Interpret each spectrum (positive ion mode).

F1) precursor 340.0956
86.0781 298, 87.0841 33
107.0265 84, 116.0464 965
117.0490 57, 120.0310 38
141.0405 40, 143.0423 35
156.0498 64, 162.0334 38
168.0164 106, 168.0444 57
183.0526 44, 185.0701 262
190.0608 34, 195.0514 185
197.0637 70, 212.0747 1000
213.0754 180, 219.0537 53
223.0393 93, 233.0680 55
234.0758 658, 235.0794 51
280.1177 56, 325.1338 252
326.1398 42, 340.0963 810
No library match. Tentative formulas, best first: C14H18N3O5S+ (84% of fragment height). Eluted at 171 s.

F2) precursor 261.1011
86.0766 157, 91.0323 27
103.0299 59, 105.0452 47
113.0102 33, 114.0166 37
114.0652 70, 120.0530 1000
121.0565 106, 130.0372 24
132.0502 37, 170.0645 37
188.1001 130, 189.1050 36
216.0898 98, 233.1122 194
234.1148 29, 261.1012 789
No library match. Tentative formulas, best first: C9H17N4O3S+ (72% of fragment height). Eluted at 170 s.

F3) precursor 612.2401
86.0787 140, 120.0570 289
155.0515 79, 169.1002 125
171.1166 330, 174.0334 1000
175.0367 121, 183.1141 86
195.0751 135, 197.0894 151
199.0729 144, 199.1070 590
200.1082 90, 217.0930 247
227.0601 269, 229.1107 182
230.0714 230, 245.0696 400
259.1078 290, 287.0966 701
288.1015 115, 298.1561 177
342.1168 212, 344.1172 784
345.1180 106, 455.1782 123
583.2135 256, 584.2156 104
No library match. Tentative formulas, best first: C25H43NO14P+ (97% of fragment height). Small ions: 171.1166 C13H15+. Eluted at 172 s.

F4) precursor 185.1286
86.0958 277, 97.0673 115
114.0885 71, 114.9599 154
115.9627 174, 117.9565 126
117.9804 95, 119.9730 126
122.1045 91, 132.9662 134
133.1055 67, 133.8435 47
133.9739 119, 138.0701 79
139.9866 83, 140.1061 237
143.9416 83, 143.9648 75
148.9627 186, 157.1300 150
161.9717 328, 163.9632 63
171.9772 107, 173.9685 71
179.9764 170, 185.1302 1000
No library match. No confident formula. Losses from the precursor: CH3NO to 140.1061. Small ions: 86.0958 C5H12N+. Commonly read as 86.0958 (leucine or isoleucine immonium), though other structures fit. Eluted at 452 s.

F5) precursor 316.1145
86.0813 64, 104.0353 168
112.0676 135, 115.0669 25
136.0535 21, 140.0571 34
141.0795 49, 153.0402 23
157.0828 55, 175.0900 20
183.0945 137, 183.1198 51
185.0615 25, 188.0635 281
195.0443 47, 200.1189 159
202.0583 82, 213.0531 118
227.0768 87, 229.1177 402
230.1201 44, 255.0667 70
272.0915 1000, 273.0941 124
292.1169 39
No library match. No confident formula. Eluted at 135 s.

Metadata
Organism or sample type: Escherichia coli
Mass spectrometer: maXis 4G
Material: culture supernatant
Extract: solid-phase extraction, methanol eluate
Medium: tryptic soy broth
Project: AMG Bloom Attack
Keywords: bacteria, cultures, bloom
Repository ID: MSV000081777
